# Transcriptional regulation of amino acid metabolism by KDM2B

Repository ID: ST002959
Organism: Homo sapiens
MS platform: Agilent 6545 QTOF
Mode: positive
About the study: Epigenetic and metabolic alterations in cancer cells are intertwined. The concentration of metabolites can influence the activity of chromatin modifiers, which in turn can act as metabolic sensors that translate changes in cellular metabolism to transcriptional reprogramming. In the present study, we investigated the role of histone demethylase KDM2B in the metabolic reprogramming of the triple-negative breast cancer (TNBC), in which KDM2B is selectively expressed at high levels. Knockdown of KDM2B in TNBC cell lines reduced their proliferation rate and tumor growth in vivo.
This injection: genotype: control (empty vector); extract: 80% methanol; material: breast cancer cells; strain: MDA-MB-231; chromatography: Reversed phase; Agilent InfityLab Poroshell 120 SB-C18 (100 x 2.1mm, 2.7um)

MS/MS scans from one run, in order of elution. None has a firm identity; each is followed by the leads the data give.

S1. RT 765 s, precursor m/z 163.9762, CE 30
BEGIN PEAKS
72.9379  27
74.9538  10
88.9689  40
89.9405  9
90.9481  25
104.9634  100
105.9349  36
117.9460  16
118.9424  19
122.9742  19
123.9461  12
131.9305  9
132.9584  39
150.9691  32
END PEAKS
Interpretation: Likely inorganic or metal-containing ion. Confidence 0.80.

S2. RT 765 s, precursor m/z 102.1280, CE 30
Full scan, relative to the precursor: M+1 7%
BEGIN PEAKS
57.0709  1 [C4H9+ (C2H7N lost)]
58.0660  6 [C3H8N+ (C3H8 lost)]
72.0818  2 [C4H10N+ (C2H6 lost)]
74.0971  14 [C4H12N+ (C2H4 lost)]
87.0682  1
102.1286  100 [precursor]
END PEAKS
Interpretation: [M+H]+ of C6H15N, probably Triethylamine, CCN(CC)CC. Class: Organonitrogen compounds. Confidence 0.78.
Chance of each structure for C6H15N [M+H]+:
- Triethylamine, CCN(CC)CC 0.78
- other 0.22

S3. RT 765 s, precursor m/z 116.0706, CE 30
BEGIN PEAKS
56.0502  10 [C3H6N+ (C2H4O2 lost)]
57.0705  7 [C4H9+ (CHNO2 lost)]
59.0498  4 [C3H7O+ (C2H3NO lost)]
70.0658  80 [C4H8N+ (CH2O2 lost)]
71.0863  10
72.0452  27 [C3H6NO+ (C2H4O lost)]
84.0449  20 [C4H6NO+ (CH4O lost)]
84.9605  100
88.0762  37 [C4H10NO+ (CO lost)]
102.9707  7
116.0710  37 [precursor]
END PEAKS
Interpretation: Ion C5H10NO2+, likely [M+H]+ of C5H9NO2; structure open. Confidence 0.91.

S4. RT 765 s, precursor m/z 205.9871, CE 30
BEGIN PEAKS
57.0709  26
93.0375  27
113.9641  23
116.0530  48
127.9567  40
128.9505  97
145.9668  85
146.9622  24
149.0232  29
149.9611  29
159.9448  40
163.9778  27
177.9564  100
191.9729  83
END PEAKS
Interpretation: Likely inorganic or metal-containing ion. Confidence 0.80.

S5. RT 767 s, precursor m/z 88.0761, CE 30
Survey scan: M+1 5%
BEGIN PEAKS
56.0502  1 [C3H6N+ (CH4O lost)]
60.0813  1
68.0504  1
69.0707  1
70.0657  30 [C4H8N+ (H2O lost)]
72.9988  4
88.0762  100 [precursor]
END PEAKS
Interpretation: Composition C4H10NO+; not identified further. Confidence 0.92.
Chance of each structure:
- Diethanolamine, OCCNCCO as [M+H-H2O]+ 0.28
- 1,2-dimethylaziridin-2-ol, CN1CC1(C)O as [M+H]+ 0.05
- 2-(1-Aziridinyl)ethanol, OCCN1CC1 as [M+H]+ 0.04
- other 0.63

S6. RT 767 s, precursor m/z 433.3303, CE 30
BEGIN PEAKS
57.0709  56 [C4H9+]
58.0659  8
71.0863  100 [C5H11+]
83.0496  5 [C5H7O+]
85.1018  71 [C6H13+]
89.0605  12
97.0654  6 [C6H9O+]
99.0443  4
123.0804  4 [C8H11O+]
149.0232  83 [C8H5O3+]
150.0273  4
158.1172  4
237.0862  4
400.2891  4
END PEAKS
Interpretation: Ion C27H45O4+, likely [M+H]+ of C27H44O4; structure open. Confidence 0.91.
Chance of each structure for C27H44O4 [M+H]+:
- CC(C)CCCCCCCOC(=O)c1ccccc1C(=O)OCCCCCCC(C)C 0.14
- 2-O-decyl 1-O-nonyl benzene-1,2-dicarboxylate, CCCCCCCCCCOC(=O)c1ccccc1C(=O)OCCCCCCCCC 0.09
- other 0.77

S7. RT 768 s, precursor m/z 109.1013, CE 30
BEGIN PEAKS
67.0552  85 [C5H7+ (C3H6 lost)]
81.0707  33 [C6H9+ (C2H4 lost)]
84.9917  9
109.1012  100 [precursor]
END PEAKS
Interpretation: Tentative composition C8H13+. Confidence 0.65.

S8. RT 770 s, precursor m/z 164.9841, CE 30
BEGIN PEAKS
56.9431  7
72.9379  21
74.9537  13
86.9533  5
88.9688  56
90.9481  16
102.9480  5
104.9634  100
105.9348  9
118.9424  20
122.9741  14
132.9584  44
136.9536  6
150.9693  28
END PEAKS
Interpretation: Likely inorganic or metal-containing ion. Confidence 0.80.

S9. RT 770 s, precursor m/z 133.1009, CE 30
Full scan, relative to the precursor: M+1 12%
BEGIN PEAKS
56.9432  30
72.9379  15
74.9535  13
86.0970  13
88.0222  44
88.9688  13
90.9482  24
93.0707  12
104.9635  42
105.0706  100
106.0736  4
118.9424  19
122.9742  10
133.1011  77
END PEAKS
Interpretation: Precursor loses C2H4 to 105.0706. By mass alone: 105.0706 C8H9+, 93.0707 C7H9+.

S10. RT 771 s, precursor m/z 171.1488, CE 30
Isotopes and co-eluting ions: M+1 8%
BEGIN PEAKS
55.0551  1
69.0707  1
69.8863  1
72.0452  18 [C3H6NO+ (C6H13N lost)]
83.0861  5 [C6H11+ (C3H8N2O lost)]
89.0716  42 [C3H9N2O+ (C6H10 lost)]
92.0505  1
93.0580  1
111.0810  1
111.9690  1
171.1494  100 [precursor]
END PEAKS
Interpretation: Tentatively 3-Cyclohexyl-1,1-dimethylurea, CN(C)C(=O)NC1CCCCC1 (C9H18N2O, [M+H]+). Confidence 0.66.
Chance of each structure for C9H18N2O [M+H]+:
- 3-Cyclohexyl-1,1-dimethylurea, CN(C)C(=O)NC1CCCCC1 0.66
- other 0.34

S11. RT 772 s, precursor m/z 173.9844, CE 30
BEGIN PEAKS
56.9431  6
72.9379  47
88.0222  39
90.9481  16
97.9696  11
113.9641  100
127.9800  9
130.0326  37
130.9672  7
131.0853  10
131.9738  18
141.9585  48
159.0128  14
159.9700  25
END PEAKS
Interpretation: Likely inorganic or metal-containing ion. Confidence 0.80.

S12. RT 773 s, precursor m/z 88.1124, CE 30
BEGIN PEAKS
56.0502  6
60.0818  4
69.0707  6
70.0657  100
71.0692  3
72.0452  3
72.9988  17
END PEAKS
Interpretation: Unassigned.

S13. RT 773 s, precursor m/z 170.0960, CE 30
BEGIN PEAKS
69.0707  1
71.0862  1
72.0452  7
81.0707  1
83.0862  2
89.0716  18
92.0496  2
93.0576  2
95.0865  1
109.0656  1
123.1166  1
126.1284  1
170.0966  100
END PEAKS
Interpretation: Composition C12H12N+; not identified further. Possibly formed in the source.

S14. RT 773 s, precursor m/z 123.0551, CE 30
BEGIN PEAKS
65.9143  1
67.0552  2 [C5H7+ (CN2O lost)]
70.9807  1
79.0550  3
80.0504  8 [C5H6N+ (HNCO lost)]
81.0707  3
90.9037  3
95.0493  2
96.0450  3 [C5H6NO+ (HCN lost)]
123.0557  100 [precursor]
END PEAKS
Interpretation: Likely Nicotinamide, NC(=O)c1cccnc1 or a close isomer (C6H6N2O, [M+H]+). Confidence 0.71.
Chance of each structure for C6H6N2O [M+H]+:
- Nicotinamide, NC(=O)c1cccnc1 0.43
- Isonicotinamide, NC(=O)c1ccncc1 0.05
- other 0.52

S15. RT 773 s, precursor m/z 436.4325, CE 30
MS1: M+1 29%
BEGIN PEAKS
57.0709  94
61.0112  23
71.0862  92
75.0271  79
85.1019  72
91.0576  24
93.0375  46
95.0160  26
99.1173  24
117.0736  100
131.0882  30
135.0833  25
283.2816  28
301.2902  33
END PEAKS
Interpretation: By mass alone: 99.1173 C7H15+, 85.1019 C6H13+, 71.0862 C5H11+.

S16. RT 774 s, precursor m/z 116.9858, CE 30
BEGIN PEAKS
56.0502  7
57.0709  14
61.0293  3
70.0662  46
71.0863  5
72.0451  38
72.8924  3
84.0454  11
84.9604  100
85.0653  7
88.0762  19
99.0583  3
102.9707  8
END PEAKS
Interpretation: Precursor loses CH4O to 84.9604.

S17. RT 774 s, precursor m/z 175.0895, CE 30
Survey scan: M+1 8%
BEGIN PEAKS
72.9378  4
84.9603  2
88.0221  100 [C3H6NS+ (C4H9NO lost)]
98.9601  4
113.9642  6
114.9572  10
115.9642  5
116.9729  5
117.9799  9
130.0326  89 [C5H8NOS+ (C2H7N lost)]
132.9667  3
141.9586  2
161.9692  3
175.0896  12 [precursor]
END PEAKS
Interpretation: Ion C7H15N2OS+, likely [M+H]+ of C7H14N2OS; structure open. Confidence 0.89.
Chance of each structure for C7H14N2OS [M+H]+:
- N,N-dimethylmorpholine-4-carbothioamide, CN(C)C(=S)N1CCOCC1 0.37
- other 0.63

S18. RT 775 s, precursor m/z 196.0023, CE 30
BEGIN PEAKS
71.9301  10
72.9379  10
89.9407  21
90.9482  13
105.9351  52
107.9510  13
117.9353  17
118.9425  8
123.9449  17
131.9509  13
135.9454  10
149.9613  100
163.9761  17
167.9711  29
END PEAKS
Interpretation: Likely inorganic or metal-containing ion. Confidence 0.80.

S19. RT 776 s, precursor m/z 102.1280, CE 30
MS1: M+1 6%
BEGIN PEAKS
57.0705  1 [C4H9+ (C2H7N lost)]
58.0660  6 [C3H8N+ (C3H8 lost)]
72.0818  3 [C4H10N+ (C2H6 lost)]
74.0971  15 [C4H12N+ (C2H4 lost)]
102.1286  100 [precursor]
END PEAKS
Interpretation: [M+H]+ of C6H15N, probably Triethylamine, CCN(CC)CC. Confidence 0.78.
Chance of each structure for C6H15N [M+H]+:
- Triethylamine, CCN(CC)CC 0.78
- other 0.22

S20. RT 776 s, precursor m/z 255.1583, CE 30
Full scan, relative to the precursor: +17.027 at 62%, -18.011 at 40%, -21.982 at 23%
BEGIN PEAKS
57.0705  21 [C4H9+ (C10H14O4 lost)]
69.9373  30
73.0402  35
81.0707  21 [C6H9+ (C8H14O4 lost)]
83.0862  25 [C6H11+ (C8H12O4 lost)]
95.0863  39 [C7H11+ (C7H12O4 lost)]
98.9845  16
109.1014  34 [C8H13+ (C6H10O4 lost)]
121.1011  23 [C9H13+ (C5H10O4 lost)]
123.0804  19 [C8H11O+ (C6H12O3 lost)]
137.0964  24 [C9H13O+ (C5H10O3 lost)]
149.1320  18 [C11H17+ (C3H6O4 lost)]
161.0965  100 [C11H13O+ (C3H10O3 lost)]
195.1375  78
END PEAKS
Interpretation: Ion C14H23O4+, likely [M+H]+ of C14H22O4; structure open. Confidence 0.74.

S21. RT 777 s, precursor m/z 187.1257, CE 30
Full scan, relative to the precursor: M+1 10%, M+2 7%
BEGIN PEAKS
70.8951  4
81.0707  4
83.0862  15 [C6H11+ (C3H8N2S lost)]
88.0223  100 [C3H6NS+ (C6H13N lost)]
95.0863  4 [C7H11+ (C2H8N2S lost)]
105.0481  4
109.1015  9 [C8H13+ (CH6N2S lost)]
113.0967  20
116.9525  7
119.9752  5
122.9289  7
140.9405  5
142.0693  5 [C7H12NS+ (C2H7N lost)]
187.1274  95 [precursor]
END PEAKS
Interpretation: Tentatively 3-cyclohexyl-1,1-dimethylthiourea, CN(C)C(=S)NC1CCCCC1 (C9H18N2S, [M+H]+). Confidence 0.60.
Chance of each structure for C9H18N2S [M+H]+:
- 3-cyclohexyl-1,1-dimethylthiourea, CN(C)C(=S)NC1CCCCC1 0.60
- other 0.40

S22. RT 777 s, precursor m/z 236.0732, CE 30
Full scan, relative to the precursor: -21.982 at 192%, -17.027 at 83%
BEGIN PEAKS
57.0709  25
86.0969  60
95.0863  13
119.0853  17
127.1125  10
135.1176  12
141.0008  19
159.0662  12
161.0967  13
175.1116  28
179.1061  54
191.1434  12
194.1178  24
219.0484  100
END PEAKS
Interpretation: Tentatively Diphenylsulfone, O=S(=O)(c1ccccc1)c1ccccc1 (C12H10O2S, [M+NH4]+).

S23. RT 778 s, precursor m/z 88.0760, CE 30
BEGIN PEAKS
55.0551  1
56.0502  1
60.0813  1 [C3H10N+ (CO lost)]
69.0707  2
70.0657  27 [C4H8N+ (H2O lost)]
71.0613  1
71.9907  1
72.9987  4
88.0762  100 [precursor]
END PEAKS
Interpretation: Composition C4H10NO+; not identified further. Confidence 0.92.
Chance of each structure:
- Diethanolamine, OCCNCCO as [M+H-H2O]+ 0.28
- 1,2-dimethylaziridin-2-ol, CN1CC1(C)O as [M+H]+ 0.05
- 2-(1-Aziridinyl)ethanol, OCCN1CC1 as [M+H]+ 0.04
- other 0.63

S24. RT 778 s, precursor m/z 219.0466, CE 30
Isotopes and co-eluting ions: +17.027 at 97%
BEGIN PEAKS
53.0396  23 [C4H5+ (C8H6O2S lost)]
57.0709  10
69.8780  17
73.0657  16
77.0390  5 [C6H5+ (C6H6O2S lost)]
83.0862  4
95.0493  12 [C6H7O+ (C6H4OS lost)]
105.0454  15
129.1275  7
137.1071  17
141.0008  100 [C6H5O2S+ (C6H6 lost)]
159.1157  5
177.0909  8
219.0486  67 [precursor]
END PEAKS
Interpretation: Tentative composition C12H11O2S+. This ion alone may not settle the call. Confidence 0.69.

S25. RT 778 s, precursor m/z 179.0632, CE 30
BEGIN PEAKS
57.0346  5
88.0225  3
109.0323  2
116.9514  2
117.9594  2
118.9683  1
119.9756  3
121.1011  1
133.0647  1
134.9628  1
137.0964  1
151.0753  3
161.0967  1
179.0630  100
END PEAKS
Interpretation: No annotation.

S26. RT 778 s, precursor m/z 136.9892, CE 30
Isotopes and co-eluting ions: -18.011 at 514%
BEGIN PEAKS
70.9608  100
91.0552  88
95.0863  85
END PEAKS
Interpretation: Likely iron adduct ion: FeC2H9O3+. A better scan would help confirm this. Confidence 0.94.

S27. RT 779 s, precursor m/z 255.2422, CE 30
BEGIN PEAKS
69.0707  25 [C5H9+ (C10H22N2O lost)]
71.0863  21 [C5H11+ (C10H20N2O lost)]
73.0402  100 [C2H5N2O+ (C13H26 lost)]
83.0862  27 [C6H11+ (C9H20N2O lost)]
86.0970  24 [C5H12N+ (C10H19NO lost)]
95.0863  24 [C7H11+ (C8H20N2O lost)]
107.0859  19 [C8H11+ (C7H20N2O lost)]
109.1014  28 [C8H13+ (C7H18N2O lost)]
121.1011  20 [C9H13+ (C6H18N2O lost)]
137.0964  20 [C9H13O+ (C6H18N2 lost)]
149.1320  17
161.0968  99
195.1373  63
255.2436  24 [precursor]
END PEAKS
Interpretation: Tentative composition C15H31N2O+. This spectrum alone may not be enough to confirm it. Confidence 0.75.

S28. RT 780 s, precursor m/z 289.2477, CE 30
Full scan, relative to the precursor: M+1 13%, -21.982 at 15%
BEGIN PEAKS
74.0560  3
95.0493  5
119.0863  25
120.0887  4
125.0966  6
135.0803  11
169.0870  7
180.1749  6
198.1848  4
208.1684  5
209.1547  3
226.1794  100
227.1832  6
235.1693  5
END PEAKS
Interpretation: No confident match or formula.

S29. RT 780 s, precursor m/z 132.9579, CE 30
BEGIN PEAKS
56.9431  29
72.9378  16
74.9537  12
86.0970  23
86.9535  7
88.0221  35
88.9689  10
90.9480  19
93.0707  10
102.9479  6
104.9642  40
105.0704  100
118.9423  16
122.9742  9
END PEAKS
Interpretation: Likely inorganic or metal-containing ion. A better scan would help confirm this. Confidence 0.78. The spectrum may be mixed.
